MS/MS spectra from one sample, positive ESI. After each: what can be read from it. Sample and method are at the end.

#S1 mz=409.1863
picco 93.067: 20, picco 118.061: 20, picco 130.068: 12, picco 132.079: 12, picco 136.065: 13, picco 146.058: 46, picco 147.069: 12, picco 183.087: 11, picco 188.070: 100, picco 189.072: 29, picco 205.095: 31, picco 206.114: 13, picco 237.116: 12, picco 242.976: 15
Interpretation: C22H25N4O4+; most likely C22H24N4O4 as [M+H]+. No structure assigned. Elutes at 2.6 min.
Assigned peaks: 118.061 C3H8N3O2+; 132.079 C9H10N+; 183.087 C7H11N4O2+; 188.070 C11H10NO2+; 206.114 C7H16N3O4+

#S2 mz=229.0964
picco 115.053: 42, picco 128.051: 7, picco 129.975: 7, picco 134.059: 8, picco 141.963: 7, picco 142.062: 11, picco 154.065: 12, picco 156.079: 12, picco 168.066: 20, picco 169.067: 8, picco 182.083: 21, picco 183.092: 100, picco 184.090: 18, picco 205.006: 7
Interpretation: C13H13N2O2+; most likely C13H12N2O2 as [M+H]+. No structure assigned. Elutes at 3.2 min.
Ranked candidates for C13H12N2O2 [M+H]+: CC1=NC(C(=O)O)Cc2c1[nH]c1ccccc21 0.36; CC1=NCC(C(=O)O)c2c1[nH]c1ccccc21 0.04; something else 0.60
Assigned peaks: 115.053 C9H7+ (C4H6N2O2 lost); 134.059 C8H8NO+ (C5H5NO lost); 154.065 C11H8N+ (C2H5NO2 lost); 183.092 C12H11N2+ (CH2O2 lost)

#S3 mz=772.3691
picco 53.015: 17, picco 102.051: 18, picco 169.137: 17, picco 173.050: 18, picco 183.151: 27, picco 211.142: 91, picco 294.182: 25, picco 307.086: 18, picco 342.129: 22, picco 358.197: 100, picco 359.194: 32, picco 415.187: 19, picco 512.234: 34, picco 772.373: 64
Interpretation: C33H54N7O14+; most likely C33H53N7O14 as [M+H]+. No structure assigned. A better scan would help confirm this. Elutes at 3.2 min.

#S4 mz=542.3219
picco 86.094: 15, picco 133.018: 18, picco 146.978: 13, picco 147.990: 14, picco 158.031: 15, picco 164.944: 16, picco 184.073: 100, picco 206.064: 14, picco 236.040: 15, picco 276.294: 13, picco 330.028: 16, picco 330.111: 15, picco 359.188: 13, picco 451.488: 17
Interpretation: Tentative composition C28H49NO7P+. Elutes at 6.5 min.

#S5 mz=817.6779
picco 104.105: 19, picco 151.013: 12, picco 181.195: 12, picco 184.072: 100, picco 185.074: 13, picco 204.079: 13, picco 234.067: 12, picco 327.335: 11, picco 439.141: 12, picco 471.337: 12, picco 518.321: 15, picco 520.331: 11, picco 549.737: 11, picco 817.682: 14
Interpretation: Likely the lipid PC O-38:2 (C46H90NO7P, [M+NH4]+). Elutes at 6.8 min.
Assigned peaks: 181.195 C13H25+; 327.335 C20H43N2O+; 817.682 C46H94N2O7P+ precursor

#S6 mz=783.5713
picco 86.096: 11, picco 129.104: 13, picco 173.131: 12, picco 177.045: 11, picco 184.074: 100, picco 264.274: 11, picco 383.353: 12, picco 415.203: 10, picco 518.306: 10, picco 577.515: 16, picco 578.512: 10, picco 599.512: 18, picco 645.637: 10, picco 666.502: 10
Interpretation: A weak lead: PC 36:4, C44H80NO8P, [M+H]+. What was isolated is the M+1 isotope of that ion. Elutes at 6.9 min.

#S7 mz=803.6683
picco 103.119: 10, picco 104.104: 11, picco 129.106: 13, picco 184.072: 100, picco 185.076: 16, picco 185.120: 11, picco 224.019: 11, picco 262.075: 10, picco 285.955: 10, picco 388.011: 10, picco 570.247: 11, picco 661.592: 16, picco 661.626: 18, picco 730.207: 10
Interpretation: Tentative composition C45H92N2O7P+. A better scan would help confirm this. Elutes at 7.0 min.

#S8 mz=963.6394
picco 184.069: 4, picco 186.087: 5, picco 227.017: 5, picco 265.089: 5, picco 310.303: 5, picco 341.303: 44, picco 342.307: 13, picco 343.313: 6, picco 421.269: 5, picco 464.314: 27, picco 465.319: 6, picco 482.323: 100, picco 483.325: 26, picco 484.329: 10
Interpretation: Tentative composition C46H97N2O14P2+. A better scan would help confirm this. Elutes at 7.4 min.
Assigned peaks: 186.087 C5H17NO4P+; 341.303 C21H41O3+

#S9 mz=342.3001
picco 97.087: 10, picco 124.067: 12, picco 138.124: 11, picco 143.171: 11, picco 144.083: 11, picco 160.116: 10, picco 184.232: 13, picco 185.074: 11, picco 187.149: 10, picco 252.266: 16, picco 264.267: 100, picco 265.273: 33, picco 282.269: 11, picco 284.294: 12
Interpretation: A weak lead: Cer 20:1;O2, C20H39NO3, [M+H]+. Elutes at 7.4 min.
Assigned peaks: 187.149 C14H19+ (C6H21NO3 lost); 252.266 C17H34N+ (C3H6O3 lost); 264.267 C18H34N+ (C2H6O3 lost); 284.294 C18H38NO+ (C2H2O2 lost)

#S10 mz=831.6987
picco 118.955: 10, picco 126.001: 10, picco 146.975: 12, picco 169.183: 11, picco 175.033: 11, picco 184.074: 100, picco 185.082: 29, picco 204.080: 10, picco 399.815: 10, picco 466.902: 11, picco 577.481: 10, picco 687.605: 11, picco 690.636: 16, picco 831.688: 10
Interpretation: Tentative composition C47H96N2O7P+. A better scan would help confirm this. Elutes at 7.5 min.
Assigned peaks: 204.080 C15H10N+; 690.636 C44H84NO4+ (C3H12NO3P lost); 831.688 C47H96N2O7P+ precursor

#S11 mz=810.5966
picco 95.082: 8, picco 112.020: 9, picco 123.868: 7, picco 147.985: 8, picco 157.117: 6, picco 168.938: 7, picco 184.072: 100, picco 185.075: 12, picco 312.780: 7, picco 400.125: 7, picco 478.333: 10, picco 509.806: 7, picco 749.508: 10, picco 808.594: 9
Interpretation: Likely the lipid PC 38:4 (C46H84NO8P, [M+H]+). Elutes at 7.5 min.

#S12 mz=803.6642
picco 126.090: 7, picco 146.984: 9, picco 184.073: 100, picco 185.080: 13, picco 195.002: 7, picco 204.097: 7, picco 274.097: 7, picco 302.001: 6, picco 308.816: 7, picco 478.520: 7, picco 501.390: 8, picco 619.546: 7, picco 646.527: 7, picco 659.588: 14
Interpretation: Tentative composition C45H92N2O7P+. Elutes at 7.5 min.
Assigned peaks: 126.090 C7H12NO+; 146.984 C4H4O4P+; 185.080 C9H13O4+

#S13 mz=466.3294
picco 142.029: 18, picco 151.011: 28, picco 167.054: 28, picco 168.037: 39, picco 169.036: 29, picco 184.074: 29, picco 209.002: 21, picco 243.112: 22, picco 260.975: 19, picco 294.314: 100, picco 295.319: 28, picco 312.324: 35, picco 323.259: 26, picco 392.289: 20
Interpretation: Composition C23H49NO6P+; not identified further. A better scan would help confirm this. Elutes at 7.6 min.

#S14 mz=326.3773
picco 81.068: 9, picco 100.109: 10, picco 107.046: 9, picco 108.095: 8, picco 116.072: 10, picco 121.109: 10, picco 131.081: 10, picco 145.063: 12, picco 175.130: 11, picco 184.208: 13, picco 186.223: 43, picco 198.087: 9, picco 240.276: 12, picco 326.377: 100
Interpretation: Composition C22H48N+; not identified further. Elutes at 7.8 min.

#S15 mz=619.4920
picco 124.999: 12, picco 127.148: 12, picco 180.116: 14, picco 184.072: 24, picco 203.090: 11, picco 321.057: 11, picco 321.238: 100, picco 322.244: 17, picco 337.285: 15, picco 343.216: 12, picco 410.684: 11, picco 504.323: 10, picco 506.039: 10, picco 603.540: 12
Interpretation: Tentative composition C36H68NaO6+. A better scan would help confirm this. Elutes at 7.8 min.
Assigned peaks: 127.148 C9H19+; 321.238 C18H34NaO3+

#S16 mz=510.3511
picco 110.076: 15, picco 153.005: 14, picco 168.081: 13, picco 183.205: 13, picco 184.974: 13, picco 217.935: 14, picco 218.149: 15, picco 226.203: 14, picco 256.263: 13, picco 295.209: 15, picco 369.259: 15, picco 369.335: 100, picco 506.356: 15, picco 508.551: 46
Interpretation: Tentative composition C25H53NO7P+. A better scan would help confirm this. Elutes at 7.9 min.

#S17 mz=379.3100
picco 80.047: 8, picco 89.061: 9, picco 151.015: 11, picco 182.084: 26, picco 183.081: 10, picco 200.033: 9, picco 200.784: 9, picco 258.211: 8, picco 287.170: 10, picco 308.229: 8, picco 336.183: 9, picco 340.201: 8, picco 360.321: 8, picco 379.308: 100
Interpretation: Tentative composition C24H40N2Na+. A better scan would help confirm this. Elutes at 7.9 min.

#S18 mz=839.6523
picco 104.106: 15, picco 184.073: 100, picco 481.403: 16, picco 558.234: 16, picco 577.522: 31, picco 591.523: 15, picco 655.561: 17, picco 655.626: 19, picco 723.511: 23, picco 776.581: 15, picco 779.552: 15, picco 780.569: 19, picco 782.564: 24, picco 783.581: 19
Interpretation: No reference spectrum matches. Formula: undetermined. Fragments with one fitting formula: 104.106 C5H14NO+. Elutes at 8.1 min.

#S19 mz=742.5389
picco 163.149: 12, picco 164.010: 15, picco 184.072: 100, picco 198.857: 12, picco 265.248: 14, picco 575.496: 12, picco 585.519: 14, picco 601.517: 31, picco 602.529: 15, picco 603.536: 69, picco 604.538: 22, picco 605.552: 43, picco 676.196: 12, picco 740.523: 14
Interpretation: Tentative composition C41H77NO8P+. Elutes at 8.1 min.
Assigned peaks: 163.149 C12H19+; 164.010 C4H7NO4P+; 585.519 C39H69O3+ (C2H8NO5P lost); 601.517 C39H69O4+ (C2H8NO4P lost); 603.536 C39H71O4+ (C2H6NO4P lost); 605.552 C39H73O4+ (C2H4NO4P lost)

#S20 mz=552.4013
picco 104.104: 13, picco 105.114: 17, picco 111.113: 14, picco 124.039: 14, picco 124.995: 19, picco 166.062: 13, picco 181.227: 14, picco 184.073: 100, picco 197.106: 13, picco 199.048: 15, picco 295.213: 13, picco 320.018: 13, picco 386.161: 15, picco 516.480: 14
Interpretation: Tentative composition C28H59NO7P+. Elutes at 8.1 min.

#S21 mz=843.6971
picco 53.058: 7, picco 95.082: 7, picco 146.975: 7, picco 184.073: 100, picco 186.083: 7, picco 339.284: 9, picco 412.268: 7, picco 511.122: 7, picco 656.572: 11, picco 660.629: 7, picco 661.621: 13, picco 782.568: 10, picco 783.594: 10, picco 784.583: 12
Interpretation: A weak lead: PC O-40:3, C48H92NO7P, [M+NH4]+. Elutes at 8.2 min.
Assigned peaks: 656.572 C39H79NO4P+ (C9H17NO3 lost); 660.629 C43H82NO3+ (C5H14NO4P lost)

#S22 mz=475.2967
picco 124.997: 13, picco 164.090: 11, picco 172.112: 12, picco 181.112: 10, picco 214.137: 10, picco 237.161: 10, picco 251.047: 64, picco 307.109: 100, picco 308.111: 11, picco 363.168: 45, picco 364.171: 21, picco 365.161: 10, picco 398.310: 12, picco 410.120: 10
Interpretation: Tentative composition C28H44O4P+. Elutes at 8.3 min.
Ranked candidates for C28H43O4P [M+H]+: CC(C)(C)CC(C)(C)c1ccc(OP(=O)(O)Oc2ccc(C(C)(C)CC(C)(C)C)cc2)cc1 0.19; bis(2,4-ditert-butylphenyl) hydrogen phosphate, CC(C)(C)c1ccc(OP(=O)(O)Oc2ccc(C(C)(C)C)cc2C(C)(C)C)c(C(C)(C)C)c1 0.07; bis(2,3-ditert-butylphenyl) hydrogen phosphate, CC(C)(C)c1cccc(OP(=O)(O)Oc2cccc(C(C)(C)C)c2C(C)(C)C)c1C(C)(C)C 0.04; something else 0.70
Assigned peaks: 307.109 C16H20O4P+ (C12H24 lost); 363.168 C20H28O4P+ (C8H16 lost)

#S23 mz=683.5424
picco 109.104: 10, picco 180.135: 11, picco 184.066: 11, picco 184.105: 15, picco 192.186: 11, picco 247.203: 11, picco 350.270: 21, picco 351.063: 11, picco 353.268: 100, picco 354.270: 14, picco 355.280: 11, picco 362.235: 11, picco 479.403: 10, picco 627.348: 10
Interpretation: Composition C38H76NaO8+; not identified further. A better scan would help confirm this. Elutes at 8.4 min.
Assigned peaks: 479.403 C28H56NaO4+

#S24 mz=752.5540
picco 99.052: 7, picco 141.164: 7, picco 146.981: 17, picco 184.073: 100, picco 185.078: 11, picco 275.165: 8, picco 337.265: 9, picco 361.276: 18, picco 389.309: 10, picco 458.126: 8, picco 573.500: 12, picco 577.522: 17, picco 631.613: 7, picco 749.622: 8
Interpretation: Tentative composition C43H79NO7P+. Elutes at 8.4 min.
Assigned peaks: 141.164 C10H21+; 275.165 C17H23O3+

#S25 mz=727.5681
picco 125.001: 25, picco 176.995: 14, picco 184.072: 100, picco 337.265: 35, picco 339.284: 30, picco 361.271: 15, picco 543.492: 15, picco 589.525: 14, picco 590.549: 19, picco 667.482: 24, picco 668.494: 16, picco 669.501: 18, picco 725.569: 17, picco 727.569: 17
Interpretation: A weak lead: SM 36:3;O2, C41H79N2O6P, [M+H]+. A better scan would help confirm this. Elutes at 8.5 min.
Assigned peaks: 176.995 C5H6O5P+; 590.549 C38H72NO3+ (C3H8NO3P lost); 668.494 C38H71NO6P+ (C3H9N lost); 727.569 C41H80N2O6P+ precursor

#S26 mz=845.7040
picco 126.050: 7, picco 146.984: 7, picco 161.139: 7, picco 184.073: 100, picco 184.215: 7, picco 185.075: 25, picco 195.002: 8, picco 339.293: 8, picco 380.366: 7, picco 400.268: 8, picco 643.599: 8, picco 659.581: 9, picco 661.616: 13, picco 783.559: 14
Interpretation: A weak lead: PC O-40:2, C48H94NO7P, [M+NH4]+. A better scan would help confirm this. Elutes at 8.5 min.
Assigned peaks: 146.984 C4H4O4P+; 661.616 C43H81O4+ (C5H17N2O3P lost)

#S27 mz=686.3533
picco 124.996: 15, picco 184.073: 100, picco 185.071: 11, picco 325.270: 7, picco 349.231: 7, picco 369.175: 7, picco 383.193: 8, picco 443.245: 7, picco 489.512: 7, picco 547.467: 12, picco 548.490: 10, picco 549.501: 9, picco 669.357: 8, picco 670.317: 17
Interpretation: Tentative composition C34H58NO9P2+. A better scan would help confirm this. Elutes at 8.6 min.
Assigned peaks: 325.270 C20H37O3+

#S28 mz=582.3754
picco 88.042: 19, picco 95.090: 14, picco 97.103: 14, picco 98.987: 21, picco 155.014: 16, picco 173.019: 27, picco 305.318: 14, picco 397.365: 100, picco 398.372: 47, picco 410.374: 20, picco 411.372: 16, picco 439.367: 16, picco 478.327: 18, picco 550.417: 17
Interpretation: A weak lead: PS O-22:0, C28H56NO9P, [M+H]+. Elutes at 8.8 min.
Assigned peaks: 173.019 C3H10O6P+; 305.318 C22H41+; 397.365 C25H49O3+ (C3H8NO6P lost); 478.327 C24H49NO6P+ (C4H8O3 lost)

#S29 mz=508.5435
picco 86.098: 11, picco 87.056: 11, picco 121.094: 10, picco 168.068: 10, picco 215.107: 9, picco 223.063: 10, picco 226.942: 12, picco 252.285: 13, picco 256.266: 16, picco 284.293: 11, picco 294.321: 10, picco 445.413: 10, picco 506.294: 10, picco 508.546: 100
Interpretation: Tentative composition C34H70NO+. A better scan would help confirm this. Elutes at 8.8 min.

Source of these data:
Source given for the study: Homo sapiens
Acquired on: maXis
Preparation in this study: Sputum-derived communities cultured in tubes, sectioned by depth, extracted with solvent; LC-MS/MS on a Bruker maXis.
Material: sputum culture section
Data set: 3D WinCF Tubes
MassIVE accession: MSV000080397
